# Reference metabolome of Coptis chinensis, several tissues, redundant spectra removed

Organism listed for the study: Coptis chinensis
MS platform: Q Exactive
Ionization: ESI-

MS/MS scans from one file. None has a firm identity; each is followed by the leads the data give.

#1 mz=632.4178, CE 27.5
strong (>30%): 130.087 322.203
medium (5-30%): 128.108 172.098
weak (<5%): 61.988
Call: Candidate ion formulas, none certain: C36H58NO8- (score 0.62, explains 100%). Top candidate: [M-H]- of C36H59NO8. Assuming C36H58NO8-: fragments: 322.203 C18H28NO4-, 172.098 C8H14NO3-, 130.087 C6H12NO2-, 128.108 C7H14NO-. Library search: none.

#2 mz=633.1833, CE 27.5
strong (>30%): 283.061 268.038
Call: Ion C30H33O15-, likely [M-H]- of C30H34O15; structure open.
Ranked candidates for C30H34O15 [M-H]-: Linarin 4'''-acetate, COc1ccc(-c2cc(=O)c3c(O)cc(OC4OC(COC5OC(C)C(OC(C)=O)C(O)C5O)C(O)C(O)C4O)cc3o2)cc1, p=20%; other, p=80%
Assigned peaks: 268.038 C15H8O5-•; 283.061 C16H11O5-

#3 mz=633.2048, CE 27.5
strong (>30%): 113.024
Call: Tentative composition C27H37O17-.
Assigned peaks: 113.024 C5H5O3-

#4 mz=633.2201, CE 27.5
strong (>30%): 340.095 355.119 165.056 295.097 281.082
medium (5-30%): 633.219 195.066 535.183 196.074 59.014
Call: Candidate ion formulas, none certain: C31H37O14- (score 0.69, explains 100%). Top candidate: [M-H]- of C31H38O14. Assuming C31H37O14-: peaks explained: 535.183 C26H31O12-, 355.119 C20H19O6-, 295.097 C18H15O4-, 281.082 C17H13O4-, 195.066 C10H11O4-, 165.056 C9H9O3-, 59.014 C2H3O2-. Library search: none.

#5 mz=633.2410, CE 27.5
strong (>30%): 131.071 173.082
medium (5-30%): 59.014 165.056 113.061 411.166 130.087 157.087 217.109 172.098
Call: By mass alone: 131.071 C6H11O3-, 130.087 C6H12NO2-, 113.061 C6H9O2-, 59.014 C2H3O2-. No formula scored well. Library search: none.

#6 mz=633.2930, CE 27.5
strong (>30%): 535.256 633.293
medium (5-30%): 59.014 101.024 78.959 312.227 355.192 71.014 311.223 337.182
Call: Tentative composition C33H45O12-.
Assigned peaks: 59.014 C2H3O2-; 71.014 C3H3O2-; 101.024 C4H5O3-; 311.223 C18H31O4-; 337.182 C22H25O3-; 355.192 C22H27O4-; 535.256 C28H39O10- (C5H6O2 lost); 633.293 C33H45O12- (precursor)

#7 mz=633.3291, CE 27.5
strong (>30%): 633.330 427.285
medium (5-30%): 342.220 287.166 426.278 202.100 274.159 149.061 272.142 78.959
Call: Candidate ion formulas, none certain: C34H49O11- (score 0.70, explains 88%). Top candidate: [M-H]- of C34H50O11. Assuming C34H49O11-: peaks explained: 427.285 C27H39O4-, 287.166 C18H23O3-, 149.061 C9H9O2-. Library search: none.

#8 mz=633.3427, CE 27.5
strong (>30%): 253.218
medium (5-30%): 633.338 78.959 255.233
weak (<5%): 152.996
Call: Candidate ion formulas, none certain: C31H54O11P- (score 0.31, explains 100%). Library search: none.

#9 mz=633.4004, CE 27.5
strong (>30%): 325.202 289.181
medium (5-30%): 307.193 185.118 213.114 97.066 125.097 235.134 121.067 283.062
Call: Tentative composition C36H57O9-.
Assigned peaks: 97.066 C6H9O-; 121.067 C8H9O-; 125.097 C8H13O-; 185.118 C10H17O3-; 213.114 C11H17O4-; 235.134 C14H19O3-; 283.062 C16H11O5-; 289.181 C18H25O3-; 307.193 C18H27O4-; 325.202 C18H29O5-

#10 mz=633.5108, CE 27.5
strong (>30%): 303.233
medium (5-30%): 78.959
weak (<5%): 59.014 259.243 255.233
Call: Tentative composition C39H69O6-. Class: Glycerolipids.
Assigned peaks: 59.014 C2H3O2-; 259.243 C19H31-; 303.233 C20H31O2-

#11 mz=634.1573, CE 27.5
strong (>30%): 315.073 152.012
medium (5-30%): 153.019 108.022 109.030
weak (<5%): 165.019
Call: Candidate ion formulas, none certain: C32H28NO13- (score 0.57, explains 100%). Top candidate: [M-H]- of C32H29NO13. Assuming C32H28NO13-: peaks explained: 315.073 C13H15O9-, 153.019 C7H5O4-, 109.030 C6H5O2-. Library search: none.

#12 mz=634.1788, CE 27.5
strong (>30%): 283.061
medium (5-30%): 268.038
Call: Tentative composition C29H32NO15-.
Assigned peaks: 268.038 C15H8O5-•; 283.061 C16H11O5-

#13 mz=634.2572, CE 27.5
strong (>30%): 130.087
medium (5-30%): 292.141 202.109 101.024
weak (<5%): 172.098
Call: Candidate ion formulas, none certain: C24H44NO18- (score 0.76, explains 96%). Assuming C24H44NO18-: main product ions: 292.141 C12H22NO7-, 202.109 C9H16NO4-, 130.087 C6H12NO2-, 101.024 C4H5O3-. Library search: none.

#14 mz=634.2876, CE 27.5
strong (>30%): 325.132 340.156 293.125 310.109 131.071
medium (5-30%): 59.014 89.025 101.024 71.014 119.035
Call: Tentative composition C32H44NO12-.
Assigned peaks: 59.014 C2H3O2-; 71.014 C3H3O2-; 89.025 C3H5O3-; 101.024 C4H5O3-; 119.035 C4H7O4-; 131.071 C6H11O3-; 293.125 C12H21O8-; 310.109 C18H16NO4-; 325.132 C19H19NO4-•; 340.156 C20H22NO4-

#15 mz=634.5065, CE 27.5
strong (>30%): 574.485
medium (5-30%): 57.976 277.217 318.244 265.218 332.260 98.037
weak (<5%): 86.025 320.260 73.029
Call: Ion C38H68NO6-, likely [M+CH3COO]- of C36H65NO4; structure open. Class: Sphingolipids.
Assigned peaks: 73.029 C3H5O2-; 86.025 C3H4NO2-; 265.218 C17H29O2-; 277.217 C18H29O2-; 318.244 C20H32NO2-; 320.260 C20H34NO2-; 332.260 C21H34NO2-; 574.485 C36H64NO4- (C2H4O2 lost)

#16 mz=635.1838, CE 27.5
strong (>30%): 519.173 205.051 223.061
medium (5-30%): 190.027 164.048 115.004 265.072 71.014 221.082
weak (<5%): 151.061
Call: Ion C26H35O18-, likely [M-H]- of C26H36O18; structure open.
Assigned peaks: 71.014 C3H3O2-; 115.004 C4H3O4-; 151.061 C5H11O5-; 164.048 C9H8O3-•; 190.027 C10H6O4-•; 205.051 C11H9O4-; 221.082 C12H13O4-; 223.061 C11H11O5-; 265.072 C13H13O6-; 519.173 C22H31O14- (C4H4O4 lost)

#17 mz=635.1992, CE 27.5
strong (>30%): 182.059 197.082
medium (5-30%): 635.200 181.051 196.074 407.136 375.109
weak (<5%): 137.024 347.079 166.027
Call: Candidate ion formulas, none certain: C30H35O15- (score 0.83, explains 93%). Top candidate: [M-H]- of C30H36O15. Assuming C30H35O15-: main product ions: 407.136 C20H23O9-, 375.109 C19H19O8-, 197.082 C10H13O4-, 181.051 C9H9O4-, 137.024 C7H5O3-. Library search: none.

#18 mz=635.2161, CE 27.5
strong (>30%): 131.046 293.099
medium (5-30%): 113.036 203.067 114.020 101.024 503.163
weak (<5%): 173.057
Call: By mass alone: 114.020 C4H4NO3-, 113.036 C4H5N2O2-, 101.024 C4H5O3-. Candidate ion formulas, none certain: C23H35N6O15- (score 0.09, explains 100%). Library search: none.

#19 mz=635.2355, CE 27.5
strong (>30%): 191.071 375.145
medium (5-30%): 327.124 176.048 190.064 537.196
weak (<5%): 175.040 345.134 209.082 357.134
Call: Tentative composition C31H39O14-.
Assigned peaks: 176.048 C10H8O3-•; 191.071 C11H11O3-; 327.124 C19H19O5-; 375.145 C20H23O7-; 537.196 C26H33O12- (C5H6O2 lost)

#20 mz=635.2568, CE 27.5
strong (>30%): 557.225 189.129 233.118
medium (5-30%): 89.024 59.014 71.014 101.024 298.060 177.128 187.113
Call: Tentative composition C28H43O16-.
Assigned peaks: 59.014 C2H3O2-; 71.014 C3H3O2-; 89.024 C3H5O3-; 101.024 C4H5O3-; 177.128 C12H17O-; 187.113 C13H15O-; 189.129 C13H17O-; 233.118 C14H17O3-; 557.225 C26H37O13- (C2H6O3 lost)

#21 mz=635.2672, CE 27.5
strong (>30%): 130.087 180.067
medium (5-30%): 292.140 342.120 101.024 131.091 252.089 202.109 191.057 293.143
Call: By mass alone: 130.087 C6H12NO2-, 101.024 C4H5O3-. No formula scored well. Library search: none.

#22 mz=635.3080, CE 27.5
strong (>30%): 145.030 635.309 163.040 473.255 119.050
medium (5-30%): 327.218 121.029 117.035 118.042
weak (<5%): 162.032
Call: Ion C33H47O12-, likely [M-H]- of C33H48O12; structure open.
Assigned peaks: 117.035 C8H5O-; 119.050 C8H7O-; 121.029 C7H5O2-; 145.030 C9H5O2-; 163.040 C9H7O3-; 327.218 C18H31O5-; 473.255 C27H37O7- (C6H10O5 lost); 635.309 C33H47O12- (precursor)

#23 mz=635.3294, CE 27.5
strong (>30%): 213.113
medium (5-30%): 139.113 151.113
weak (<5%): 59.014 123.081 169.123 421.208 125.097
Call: Candidate ion formulas, none certain: C30H51O14- (score 0.84, explains 96%). Assuming C30H51O14-: assigned ions: 213.113 C11H17O4-, 151.113 C10H15O-, 139.113 C9H15O-, 123.081 C8H11O-, 59.014 C2H3O2-. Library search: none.

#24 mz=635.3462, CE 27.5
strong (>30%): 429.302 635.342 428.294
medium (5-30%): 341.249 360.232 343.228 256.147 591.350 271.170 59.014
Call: Ion C34H51O11-, likely [M-H]- of C34H52O11; structure open.
Assigned peaks: 59.014 C2H3O2-; 256.147 C17H20O2-•; 271.170 C18H23O2-; 341.249 C23H33O2-; 343.228 C22H31O3-; 360.232 C22H32O4-•; 428.294 C27H40O4-•; 429.302 C27H41O4-; 635.342 C34H51O11- (precursor)

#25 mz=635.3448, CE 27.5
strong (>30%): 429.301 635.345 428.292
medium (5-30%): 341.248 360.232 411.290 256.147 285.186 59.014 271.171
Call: Ion C34H51O11-, likely [M-H]- of C34H52O11; structure open.
Assigned peaks: 59.014 C2H3O2-; 256.147 C17H20O2-•; 271.171 C18H23O2-; 285.186 C19H25O2-; 341.248 C23H33O2-; 360.232 C22H32O4-•; 411.290 C27H39O3-; 428.292 C27H40O4-•; 429.301 C27H41O4-; 635.345 C34H51O11- (precursor)

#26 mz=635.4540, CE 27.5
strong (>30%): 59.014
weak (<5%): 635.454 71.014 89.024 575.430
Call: By mass alone: 59.014 C2H3O2-. Candidate ion formulas, none certain: C37H63O8- (score 0.67, explains 100%). Top candidate: [M-H]- of C37H64O8. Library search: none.

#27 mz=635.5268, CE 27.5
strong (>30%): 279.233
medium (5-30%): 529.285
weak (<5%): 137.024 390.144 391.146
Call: Tentative composition C39H71O6-.
Assigned peaks: 279.233 C18H31O2-

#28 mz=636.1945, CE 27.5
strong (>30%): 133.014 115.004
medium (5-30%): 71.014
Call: Candidate ion formulas, none certain: C29H34NO15- (score 0.74, explains 100%). Top candidate: [M-H]- of C29H35NO15. Assuming C29H34NO15-: assigned ions: 133.014 C4H5O5-, 115.004 C4H3O4-, 71.014 C3H3O2-. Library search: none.

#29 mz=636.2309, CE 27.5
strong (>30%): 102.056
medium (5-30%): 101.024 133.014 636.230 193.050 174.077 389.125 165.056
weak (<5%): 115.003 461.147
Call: Candidate ion formulas, none certain: C30H38NO14- (score 0.62, explains 96%). Top candidate: [M-H]- of C30H39NO14. Assuming C30H38NO14-: peaks explained: 461.147 C23H25O10-, 389.125 C20H21O8-, 193.050 C10H9O4-, 174.077 C7H12NO4-, 165.056 C9H9O3-, 133.014 C4H5O5-, 115.003 C4H3O4-, 102.056 C4H8NO2-, 101.024 C4H5O3-. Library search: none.

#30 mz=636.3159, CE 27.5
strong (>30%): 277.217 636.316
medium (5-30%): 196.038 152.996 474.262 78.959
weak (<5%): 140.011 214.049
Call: Likely Hexosyl LPE 18:3, CCC=CCC=CCC=CCCCCCCCC(=O)OC(CO)COP(=O)(O)OCCNC1OC(CO)C(O)C(O)C1O or a close isomer (C29H52NO12P, [M-H]-).
Ranked candidates for C29H52NO12P [M-H]-: Hexosyl LPE 18:3, CCC=CCC=CCC=CCCCCCCCC(=O)OC(CO)COP(=O)(O)OCCNC1OC(CO)C(O)C(O)C1O, p=21%; CCC=CCC=CCC=CCCCCCCCC(=O)OCC(O)COP(=O)(O)OCCNCC1(O)OCC(O)C(O)C1O (in silico), p=3%; other, p=76%
Assigned peaks: 78.959 O3P-; 152.996 C3H6O5P-; 196.038 C5H11NO5P-; 277.217 C18H29O2-; 474.262 C23H41NO7P- (C6H10O5 lost); 636.316 C29H51NO12P- (precursor)

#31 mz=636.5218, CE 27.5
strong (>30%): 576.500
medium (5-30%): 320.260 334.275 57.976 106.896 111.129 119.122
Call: A weak lead: Cer 36:3;O3, C36H67NO4, [M+CH3COO]-.
Assigned peaks: 320.260 C20H34NO2-; 334.275 C21H36NO2-; 576.500 C36H66NO4- (C2H4O2 lost)

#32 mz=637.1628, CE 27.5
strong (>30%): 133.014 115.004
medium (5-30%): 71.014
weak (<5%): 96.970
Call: Tentative composition C25H33O19-.
Assigned peaks: 71.014 C3H3O2-; 115.004 C4H3O4-; 133.014 C4H5O5-

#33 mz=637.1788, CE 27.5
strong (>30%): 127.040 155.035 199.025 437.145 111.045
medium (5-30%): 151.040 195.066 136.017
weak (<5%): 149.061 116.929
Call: Tentative composition C29H33O16-.
Assigned peaks: 111.045 C6H7O2-; 127.040 C6H7O3-; 149.061 C9H9O2-; 151.040 C8H7O3-; 155.035 C7H7O4-; 195.066 C10H11O4-; 199.025 C8H7O6-; 437.145 C21H25O10-

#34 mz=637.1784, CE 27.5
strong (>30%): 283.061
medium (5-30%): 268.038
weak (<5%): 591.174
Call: Ion C29H33O16-, likely [M+HCOO]- of C28H32O14; structure open.
Ranked candidates for C28H32O14 [M+HCOO]-: Acacetin-7-O-rutinoside, COc1ccc(-c2cc(=O)c3c(O)cc(OC4OC(COC5OC(C)C(O)C(O)C5O)C(O)C(O)C4O)cc3o2)cc1, p=30%; COc1cc(O)c2c(=O)cc(-c3ccc(OC4OC(COC5OC(C)C(O)C(O)C5O)C(O)C(O)C4O)cc3)oc2c1, p=6%; COc1cc(O)c2c(=O)cc(-c3ccc(OC4OC(CO)C(O)C(O)C4OC4OC(C)C(O)C(O)C4O)cc3)oc2c1, p=5%; Fortunellin, COc1ccc(-c2cc(=O)c3c(O)cc(OC4OC(CO)C(O)C(O)C4OC4OC(C)C(O)C(O)C4O)cc3o2)cc1, p=3%; other, p=56%
Assigned peaks: 268.038 C15H8O5-•; 283.061 C16H11O5-
